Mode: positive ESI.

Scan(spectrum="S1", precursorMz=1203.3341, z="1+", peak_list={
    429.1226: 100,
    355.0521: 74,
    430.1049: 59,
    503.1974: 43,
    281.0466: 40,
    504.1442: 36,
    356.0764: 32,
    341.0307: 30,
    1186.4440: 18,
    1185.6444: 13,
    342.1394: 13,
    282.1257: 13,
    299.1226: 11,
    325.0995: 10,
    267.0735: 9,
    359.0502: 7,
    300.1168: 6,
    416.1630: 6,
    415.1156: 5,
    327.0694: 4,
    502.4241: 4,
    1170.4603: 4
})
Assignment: Likely siloxane background ion. A better scan would help confirm this. Eluted at 25.9 min.

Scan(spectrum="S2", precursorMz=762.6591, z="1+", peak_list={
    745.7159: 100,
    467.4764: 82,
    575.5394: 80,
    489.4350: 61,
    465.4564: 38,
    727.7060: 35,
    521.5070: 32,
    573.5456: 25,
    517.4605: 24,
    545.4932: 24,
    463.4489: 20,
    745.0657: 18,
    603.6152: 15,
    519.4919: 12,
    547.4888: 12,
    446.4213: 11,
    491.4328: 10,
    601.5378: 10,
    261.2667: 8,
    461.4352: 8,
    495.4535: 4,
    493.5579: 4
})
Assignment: The ion is C47H88NO6+. A better scan would help confirm this. Eluted at 25.7 min.

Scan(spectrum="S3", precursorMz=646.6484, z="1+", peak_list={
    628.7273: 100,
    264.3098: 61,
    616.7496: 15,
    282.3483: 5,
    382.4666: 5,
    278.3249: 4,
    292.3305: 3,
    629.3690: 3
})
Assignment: The ion is C43H84NO2+. A better scan would help confirm this. Some main peaks are unassigned, so the spectrum may be mixed. Eluted at 25.8 min.

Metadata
Mass spectrometer: LTQ Velos ETD
Study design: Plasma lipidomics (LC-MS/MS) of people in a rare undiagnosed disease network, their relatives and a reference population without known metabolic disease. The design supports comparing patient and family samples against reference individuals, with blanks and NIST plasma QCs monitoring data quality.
Method: LC-MS/MS lipidomics positive mode
Run type: pooled QC
Project: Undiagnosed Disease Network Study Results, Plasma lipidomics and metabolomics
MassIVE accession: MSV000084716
